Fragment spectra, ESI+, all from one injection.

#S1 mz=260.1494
86.0602 : 439 <C4H8NO+>
95.0491 : 411 <C6H7O+>
127.0757 : 361 <C7H11O2+>
143.1069 : 490 <C8H15O2+>
144.0811 : 782 <C10H10N+>
159.0918 : 729
170.0601 : 319
209.1174 : 375
227.0907 : 250
245.0921 : 1000
Annotation?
Tentative composition C12H22NO5+. Confidence 0.59. RT = 77 s

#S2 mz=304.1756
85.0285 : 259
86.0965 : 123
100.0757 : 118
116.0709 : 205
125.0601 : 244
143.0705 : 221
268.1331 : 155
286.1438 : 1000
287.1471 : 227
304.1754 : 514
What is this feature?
Tentative composition C14H26NO6+. RT = 74 s

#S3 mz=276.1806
84.0445 : 359 <C4H6NO+>
99.0443 : 195 <C5H7O2+>
120.0811 : 1000 <C8H10N+>
153.0911 : 229
159.0919 : 187
166.0864 : 645
177.0914 : 212 <C11H13O2+ (C2H13NO3 lost)>
195.1024 : 180 <C11H15O3+ (C2H11NO2 lost)>
231.1129 : 275
259.1080 : 242
What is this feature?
Tentatively the lipid CAR 6:0;O (C13H25NO5, [M+H]+). This scan alone may not settle the call. Confidence 0.58. RT = 77 s

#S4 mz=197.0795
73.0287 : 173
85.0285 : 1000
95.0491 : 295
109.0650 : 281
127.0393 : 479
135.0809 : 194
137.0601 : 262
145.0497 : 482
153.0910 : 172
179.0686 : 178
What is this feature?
Mass differences fit H2O to 179.0686. By mass alone: 145.0497 C6H9O4+, 137.0601 C8H9O2+, 135.0809 C9H11O+, 127.0393 C6H7O3+, 109.0650 C7H9O+, 95.0491 C6H7O+, 85.0285 C4H5O2+, 73.0287 C3H5O2+. No formula scored well. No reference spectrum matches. RT = 76 s

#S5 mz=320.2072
84.0809 : 270
86.0966 : 96
95.0493 : 104 <C6H7O+>
98.0965 : 164
128.0711 : 85
130.0867 : 104
132.0657 : 88
151.1120 : 79 <C10H15O+>
156.1384 : 1000 <C9H18NO+>
241.1431 : 92 <C13H21O4+ (C2H9NO2 lost)>
Annotation?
The ion is C15H30NO6+. This scan alone may not settle the call. Confidence 0.93. RT = 76 s

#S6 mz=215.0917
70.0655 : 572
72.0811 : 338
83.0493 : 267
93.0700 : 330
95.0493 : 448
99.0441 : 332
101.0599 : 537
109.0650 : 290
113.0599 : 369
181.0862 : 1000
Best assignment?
Mass differences fit C5H8O4 to 83.0493. By mass alone: 113.0599 C6H9O2+, 109.0650 C7H9O+, 101.0599 C5H9O2+, 99.0441 C5H7O2+, 95.0493 C6H7O+, 93.0700 C7H9+, 83.0493 C5H7O+, 72.0811 C4H10N+, 70.0655 C4H8N+. Often a marker: 70.0655 (proline immonium); isomers are possible. No formula scored well. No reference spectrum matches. RT = 78 s

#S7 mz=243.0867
91.0543 : 256 <C7H7+>
114.0664 : 330
126.0223 : 543
137.0601 : 180 <C8H9O2+>
140.0472 : 602 <C7H8O3+•>
155.0704 : 1000 <C8H11O3+ (C3H4O3 lost)>
181.0498 : 569 <C9H9O4+ (C2H6O2 lost)>
193.0503 : 226 <C10H9O4+ (CH6O2 lost)>
207.0655 : 241 <C11H11O4+ (2 H2O lost)>
225.0760 : 209 <C11H13O5+ (H2O lost)>
Best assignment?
[M+H]+ of C11H14O6; a weak lead is 2,3-dihydroxy-1-(4-hydroxy-3,5-dimethoxyphenyl)propan-1-one, COc1cc(C(=O)C(O)CO)cc(OC)c1O or something close to it. Confidence 0.51. RT = 75 s.
Ranked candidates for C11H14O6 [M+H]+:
2,3-dihydroxy-1-(4-hydroxy-3,5-dimethoxyphenyl)propan-1-one, COc1cc(C(=O)C(O)CO)cc(OC)c1O, p=0.36
COc1cc(C(=O)C(O)CO)cc(CO)c1O, p=0.03
something else, p=0.61

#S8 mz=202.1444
60.0449 : 308
86.0965 : 913
95.0856 : 281 <C7H11+>
109.0650 : 248 <C7H9O+ (C3H11NO2 lost)>
125.0600 : 266 <C7H9O2+ (C3H11NO lost)>
128.1073 : 627
142.1230 : 263
145.1338 : 1000
151.0754 : 585
169.0860 : 746
What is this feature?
Tentative composition C10H20NO3+. This scan alone may not settle the call. Confidence 0.75. RT = 79 s

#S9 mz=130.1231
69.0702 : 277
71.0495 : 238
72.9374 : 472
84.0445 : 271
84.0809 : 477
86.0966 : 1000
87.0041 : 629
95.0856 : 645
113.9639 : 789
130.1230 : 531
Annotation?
Tentative composition C7H16NO+. This spectrum alone may not be enough to confirm it. RT = 74 s

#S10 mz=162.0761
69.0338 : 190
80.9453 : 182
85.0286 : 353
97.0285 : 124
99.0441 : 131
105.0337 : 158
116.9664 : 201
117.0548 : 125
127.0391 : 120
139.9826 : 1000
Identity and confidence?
Tentative composition C6H12NO4+. RT = 74 s

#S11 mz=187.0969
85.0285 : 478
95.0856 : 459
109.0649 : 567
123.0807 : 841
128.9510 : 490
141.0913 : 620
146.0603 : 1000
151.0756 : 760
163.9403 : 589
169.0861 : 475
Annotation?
Mass differences fit H2O to 169.0861, 2 H2O to 151.0756, CH2O2 to 141.0913, CH2O2 + H2O to 123.0807. By mass alone: 141.0913 C8H13O2+, 123.0807 C8H11O+, 109.0649 C7H9O+, 95.0856 C7H11+, 85.0285 C4H5O2+. No formula scored well. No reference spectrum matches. RT = 77 s

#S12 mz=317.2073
72.0811 : 160 <C4H10N+>
84.0809 : 1000 <C5H10N+>
86.0965 : 183 <C5H12N+>
87.0441 : 322 <C4H7O2+>
98.0965 : 201 <C6H12N+>
128.0709 : 635 <C6H10NO2+>
130.0867 : 511 <C6H12NO2+>
142.0867 : 263 <C7H12NO2+>
203.1033 : 401 <C8H15N2O4+>
317.2071 : 297 <precursor>
Which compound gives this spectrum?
Likely formula C15H28N2O5 ([M+H]+, ion C15H29N2O5+). Confidence 0.86. RT = 81 s

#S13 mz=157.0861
55.9349 : 217
57.0340 : 317 <C3H5O+>
69.0702 : 272 <C5H9+ (C3H4O3 lost)>
93.0700 : 191 <C7H9+ (CH2O2 + H2O lost)>
97.0649 : 1000 <C6H9O+ (C2H4O2 lost)>
106.9921 : 553
111.0806 : 348 <C7H11O+ (CH2O2 lost)>
125.0028 : 553
128.9510 : 376
135.9458 : 196
What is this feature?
Likely formula C8H12O3 ([M+H]+, ion C8H13O3+). Confidence 0.75. RT = 79 s

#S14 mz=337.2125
120.0811 : 77 <C8H10N+>
127.0504 : 41 <C5H7N2O2+>
129.1024 : 49 <C6H13N2O+>
138.1281 : 108 <C9H16N+>
156.1384 : 1000 <C9H18NO+>
157.1417 : 106
166.0865 : 52 <C9H12NO2+>
188.0711 : 65
229.0973 : 72
337.2124 : 122 <precursor>
Which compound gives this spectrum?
Tentative composition C18H29N2O4+. Confidence 0.59. RT = 73 s

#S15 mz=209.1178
59.0496 : 194 <C3H7O+>
87.0442 : 300 <C4H7O2+>
96.0445 : 231
105.0336 : 556 <C7H5O+>
109.0650 : 277 <C7H9O+>
123.0804 : 195 <C8H11O+ (C4H6O2 lost)>
149.0600 : 906 <C9H9O2+ (C3H8O lost)>
155.1069 : 1000 <C9H15O2+ (C3H2O lost)>
187.9170 : 249
190.1231 : 202
Best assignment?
Tentative composition C12H17O3+. Confidence 0.63. RT = 80 s

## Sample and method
Organism: Homo sapiens
Instrument: Q Exactive
Study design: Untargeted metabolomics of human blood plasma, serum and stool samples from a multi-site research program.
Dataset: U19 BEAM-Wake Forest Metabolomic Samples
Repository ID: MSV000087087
